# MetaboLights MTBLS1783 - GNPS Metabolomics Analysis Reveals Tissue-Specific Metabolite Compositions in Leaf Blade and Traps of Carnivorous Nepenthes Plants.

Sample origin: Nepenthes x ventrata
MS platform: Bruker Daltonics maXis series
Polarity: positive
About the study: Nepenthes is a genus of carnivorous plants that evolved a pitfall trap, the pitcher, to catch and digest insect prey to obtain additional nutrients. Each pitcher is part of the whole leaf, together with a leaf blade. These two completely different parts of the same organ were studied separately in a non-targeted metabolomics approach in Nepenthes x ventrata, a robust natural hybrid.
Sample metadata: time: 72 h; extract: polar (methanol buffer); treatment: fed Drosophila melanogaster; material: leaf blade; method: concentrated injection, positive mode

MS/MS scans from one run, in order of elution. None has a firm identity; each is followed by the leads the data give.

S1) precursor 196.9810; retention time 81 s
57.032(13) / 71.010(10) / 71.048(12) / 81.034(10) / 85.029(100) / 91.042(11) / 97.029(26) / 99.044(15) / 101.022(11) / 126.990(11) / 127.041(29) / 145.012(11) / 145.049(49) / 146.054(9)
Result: Formula: undetermined. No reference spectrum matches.

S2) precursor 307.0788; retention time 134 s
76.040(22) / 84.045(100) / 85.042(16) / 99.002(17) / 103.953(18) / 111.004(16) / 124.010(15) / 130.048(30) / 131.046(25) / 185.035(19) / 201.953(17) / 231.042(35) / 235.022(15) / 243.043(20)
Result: Low-mass fragments fit 84.045 C4H6NO+. Formula: undetermined. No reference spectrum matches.

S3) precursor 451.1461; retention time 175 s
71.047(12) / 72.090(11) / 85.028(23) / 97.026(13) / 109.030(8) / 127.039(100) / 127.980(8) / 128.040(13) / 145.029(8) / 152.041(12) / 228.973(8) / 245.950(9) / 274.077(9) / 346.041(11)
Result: Low-mass fragments fit 127.039 C6H7O3+, 85.028 C4H5O2+. Formula: undetermined. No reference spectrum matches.

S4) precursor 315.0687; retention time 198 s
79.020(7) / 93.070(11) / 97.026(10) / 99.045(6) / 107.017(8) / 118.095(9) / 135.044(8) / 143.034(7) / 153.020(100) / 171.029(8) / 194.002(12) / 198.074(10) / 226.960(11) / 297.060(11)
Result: Best ion formula, uncertain: C13H15O9+. Much of the strong signal is not assigned to this ion.

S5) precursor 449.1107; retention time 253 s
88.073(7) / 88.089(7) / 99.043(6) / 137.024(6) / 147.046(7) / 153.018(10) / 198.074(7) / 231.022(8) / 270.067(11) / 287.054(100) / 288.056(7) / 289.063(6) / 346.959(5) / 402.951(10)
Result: Formula candidates: C19H21N4O7S+ 0.31. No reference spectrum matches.

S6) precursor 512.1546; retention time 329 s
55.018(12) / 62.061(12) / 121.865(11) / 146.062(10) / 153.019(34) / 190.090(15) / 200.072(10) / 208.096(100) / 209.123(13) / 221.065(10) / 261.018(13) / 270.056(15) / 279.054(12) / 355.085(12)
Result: Low-mass fragments fit 55.018 C3H3O+. Formula: undetermined. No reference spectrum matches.

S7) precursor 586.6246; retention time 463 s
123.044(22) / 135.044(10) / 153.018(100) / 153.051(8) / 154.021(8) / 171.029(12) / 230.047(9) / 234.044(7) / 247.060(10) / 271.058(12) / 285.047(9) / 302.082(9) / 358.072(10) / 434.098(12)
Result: Low-mass fragments fit 171.029 C7H7O5+, 123.044 C7H7O2+. Formula: undetermined. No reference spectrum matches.

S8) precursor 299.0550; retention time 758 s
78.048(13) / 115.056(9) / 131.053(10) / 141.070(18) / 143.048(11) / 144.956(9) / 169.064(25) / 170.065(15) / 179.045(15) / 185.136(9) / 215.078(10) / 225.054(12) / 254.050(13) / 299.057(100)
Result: Low-mass fragments fit 141.070 C11H9+. Formula: undetermined. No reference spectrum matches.

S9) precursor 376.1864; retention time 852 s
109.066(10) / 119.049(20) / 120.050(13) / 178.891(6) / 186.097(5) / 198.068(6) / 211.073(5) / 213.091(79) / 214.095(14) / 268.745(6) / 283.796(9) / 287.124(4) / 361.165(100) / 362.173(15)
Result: Formula candidates: C17H31NO6P+ 0.14. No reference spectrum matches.

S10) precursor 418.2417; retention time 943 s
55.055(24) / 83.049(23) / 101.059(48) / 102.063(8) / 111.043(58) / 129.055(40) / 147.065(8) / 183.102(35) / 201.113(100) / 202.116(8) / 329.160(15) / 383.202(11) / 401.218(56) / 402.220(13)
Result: Ion formula C20H36NO8+; adduct and structure open. Another ion of the same compound would help confirm this.
Fragment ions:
- m/z 55.055 C4H7+
- m/z 83.049 C5H7O+
- m/z 101.059 C5H9O2+
- m/z 111.043 C6H7O2+
- m/z 129.055 C6H9O3+
- m/z 147.065 C6H11O4+
- m/z 183.102 C10H15O3+
- m/z 329.160 C16H25O7+

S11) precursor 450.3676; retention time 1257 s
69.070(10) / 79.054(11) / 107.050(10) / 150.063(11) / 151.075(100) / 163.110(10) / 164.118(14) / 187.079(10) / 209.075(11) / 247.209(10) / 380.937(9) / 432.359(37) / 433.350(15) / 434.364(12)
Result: Losses from the precursor: H2O to 432.359. Formula candidates: C26H48N3O3+ 0.72; C24H53NO4P+ 0.17. The first would be C26H47N3O3 as [M+H]+. If C26H48N3O3+: peaks explained: 432.359 C26H46N3O2+, 164.118 C9H14N3+, 151.075 C9H11O2+, 79.054 C6H7+, 69.070 C5H9+. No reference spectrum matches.

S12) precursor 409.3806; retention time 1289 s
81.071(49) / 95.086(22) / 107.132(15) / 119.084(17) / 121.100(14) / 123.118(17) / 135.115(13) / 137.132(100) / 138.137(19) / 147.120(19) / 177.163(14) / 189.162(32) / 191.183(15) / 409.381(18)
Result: Best ion formula, uncertain: C30H49+.
Fragment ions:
- m/z 81.071 C6H9+
- m/z 95.086 C7H11+
- m/z 119.084 C9H11+
- m/z 121.100 C9H13+
- m/z 137.132 C10H17+
- m/z 177.163 C13H21+
- m/z 189.162 C14H21+
- m/z 409.381 C30H49+ (precursor)

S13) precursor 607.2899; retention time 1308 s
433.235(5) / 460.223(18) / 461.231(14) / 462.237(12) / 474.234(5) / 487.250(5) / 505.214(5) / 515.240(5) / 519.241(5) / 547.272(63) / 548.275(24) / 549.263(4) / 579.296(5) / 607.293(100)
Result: Best ion formula, uncertain: C36H39N4O5+. Likely class: Tetrapyrroles and derivatives.
Fragment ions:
- m/z 433.235 C28H33O4+
- m/z 460.223 C27H30N3O4+
- m/z 462.237 C27H32N3O4+
- m/z 579.296 C35H39N4O4+
- m/z 607.293 C36H39N4O5+ (precursor)
Candidates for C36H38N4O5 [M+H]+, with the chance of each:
- C=Cc1c(C)c2cc3nc(c4c5[nH]c(cc6nc(cc1[nH]2)C(C)=C6CC)c(C)c5=C(O)C4C(=O)OC)C(CCC(=O)OC)C=3C, p=0.07
- C=CC1=C(C)c2cc3[nH]c(cc4c(CCC(=O)O)c(C)c(cc5nc(cc1n2)C(C)=C5C=C)n4CCO)c(CCC(=O)O)c3C, p=0.03
- other, p=0.90

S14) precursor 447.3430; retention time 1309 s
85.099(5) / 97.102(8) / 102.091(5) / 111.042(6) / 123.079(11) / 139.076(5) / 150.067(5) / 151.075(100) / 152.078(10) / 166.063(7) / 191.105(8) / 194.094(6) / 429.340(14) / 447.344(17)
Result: Best ion formula, uncertain: C26H48NaO4+.
Fragment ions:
- m/z 97.102 C7H13+
- m/z 111.042 C4H8NaO2+
- m/z 123.079 C8H11O+
- m/z 139.076 C8H11O2+
- m/z 151.075 C9H11O2+
- m/z 191.105 C12H15O2+
- m/z 447.344 C26H48NaO4+ (precursor)
Candidates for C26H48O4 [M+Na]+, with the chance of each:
- DINCH, CC(C)CCCCCCOC(=O)C1CCCCC1C(=O)OCCCCCCC(C)C, p=0.26
- other, p=0.74

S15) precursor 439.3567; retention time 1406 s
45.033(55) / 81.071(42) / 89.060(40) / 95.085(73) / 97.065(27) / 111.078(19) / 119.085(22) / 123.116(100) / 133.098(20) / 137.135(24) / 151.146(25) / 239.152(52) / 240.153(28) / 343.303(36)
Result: Low-mass fragments fit 123.116 C9H15+, 119.085 C9H11+, 97.065 C6H9O+, 95.085 C7H11+, 89.060 C4H9O2+, 45.033 C2H5O+. Formula: undetermined. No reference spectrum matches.

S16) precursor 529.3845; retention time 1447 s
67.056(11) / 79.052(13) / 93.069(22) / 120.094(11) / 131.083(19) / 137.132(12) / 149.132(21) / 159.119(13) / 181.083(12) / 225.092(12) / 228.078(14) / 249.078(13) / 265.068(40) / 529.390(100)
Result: Best ion formula, uncertain: C33H53O5+. This scan alone may not settle the call.

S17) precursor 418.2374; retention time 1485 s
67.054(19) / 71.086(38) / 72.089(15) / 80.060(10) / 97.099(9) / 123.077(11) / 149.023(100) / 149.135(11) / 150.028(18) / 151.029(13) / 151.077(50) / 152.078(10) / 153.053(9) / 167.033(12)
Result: Low-mass fragments fit 71.086 C5H11+, 67.054 C5H7+. Formula: undetermined. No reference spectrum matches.

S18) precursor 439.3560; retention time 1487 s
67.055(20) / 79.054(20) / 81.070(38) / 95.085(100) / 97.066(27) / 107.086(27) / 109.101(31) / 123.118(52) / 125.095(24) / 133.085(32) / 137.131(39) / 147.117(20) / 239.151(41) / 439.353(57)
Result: Low-mass fragments fit 109.101 C8H13+, 95.085 C7H11+, 81.070 C6H9+, 79.054 C6H7+. Formula: undetermined. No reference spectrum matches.

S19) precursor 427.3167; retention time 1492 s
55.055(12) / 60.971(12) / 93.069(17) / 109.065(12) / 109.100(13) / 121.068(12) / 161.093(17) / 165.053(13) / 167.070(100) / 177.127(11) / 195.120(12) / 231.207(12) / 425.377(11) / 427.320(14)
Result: Ion formula C28H43O3+; adduct and structure open. This scan alone may not settle the call.

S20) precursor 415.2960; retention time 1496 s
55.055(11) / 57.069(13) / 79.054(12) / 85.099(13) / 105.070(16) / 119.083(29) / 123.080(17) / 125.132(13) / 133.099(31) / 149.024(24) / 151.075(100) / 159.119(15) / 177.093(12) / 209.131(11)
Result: Low-mass fragments fit 151.075 C9H11O2+, 125.132 C9H17+, 105.070 C8H9+, 79.054 C6H7+, 57.069 C4H9+. Formula: undetermined. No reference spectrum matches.

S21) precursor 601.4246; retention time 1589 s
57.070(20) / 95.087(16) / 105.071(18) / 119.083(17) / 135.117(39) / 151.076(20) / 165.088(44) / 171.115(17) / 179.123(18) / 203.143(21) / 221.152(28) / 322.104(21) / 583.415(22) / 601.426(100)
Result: Losses from the precursor: H2O to 583.415. Low-mass fragments fit 151.076 C9H11O2+, 57.070 C4H9+. Formula: undetermined. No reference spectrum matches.

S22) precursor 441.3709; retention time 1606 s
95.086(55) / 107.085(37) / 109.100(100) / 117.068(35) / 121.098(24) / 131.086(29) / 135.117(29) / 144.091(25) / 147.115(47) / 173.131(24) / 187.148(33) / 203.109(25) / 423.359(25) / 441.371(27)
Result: Ion formula C30H49O2+; adduct and structure open.

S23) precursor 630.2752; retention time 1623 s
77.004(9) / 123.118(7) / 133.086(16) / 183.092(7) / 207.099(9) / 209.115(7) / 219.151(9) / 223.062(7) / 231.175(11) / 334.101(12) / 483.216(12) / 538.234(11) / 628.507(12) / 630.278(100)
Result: Low-mass fragments fit 133.086 C6H13O3+. Formula: undetermined. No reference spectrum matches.

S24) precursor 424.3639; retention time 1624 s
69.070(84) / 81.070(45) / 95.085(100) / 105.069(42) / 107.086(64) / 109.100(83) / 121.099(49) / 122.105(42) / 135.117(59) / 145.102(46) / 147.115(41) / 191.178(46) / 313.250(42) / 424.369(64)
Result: Ion formula C30H47O+; adduct and structure open. The selected precursor is its M+1 isotope peak.

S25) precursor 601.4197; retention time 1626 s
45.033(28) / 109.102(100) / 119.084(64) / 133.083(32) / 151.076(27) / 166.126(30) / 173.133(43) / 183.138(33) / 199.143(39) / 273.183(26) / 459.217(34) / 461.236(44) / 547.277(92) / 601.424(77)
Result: Low-mass fragments fit 45.033 C2H5O+. Formula: undetermined. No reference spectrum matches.

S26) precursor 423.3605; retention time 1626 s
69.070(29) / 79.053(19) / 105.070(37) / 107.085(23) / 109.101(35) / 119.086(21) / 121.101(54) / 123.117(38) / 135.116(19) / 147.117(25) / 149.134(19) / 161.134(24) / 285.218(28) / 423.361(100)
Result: Best ion formula, uncertain: C30H47O+.
Fragment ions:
- m/z 69.070 C5H9+
- m/z 105.070 C8H9+
- m/z 107.085 C8H11+
- m/z 109.101 C8H13+
- m/z 119.086 C9H11+
- m/z 121.101 C9H13+
- m/z 123.117 C9H15+
- m/z 135.116 C10H15+
- m/z 147.117 C11H15+
- m/z 423.361 C30H47O+ (precursor)
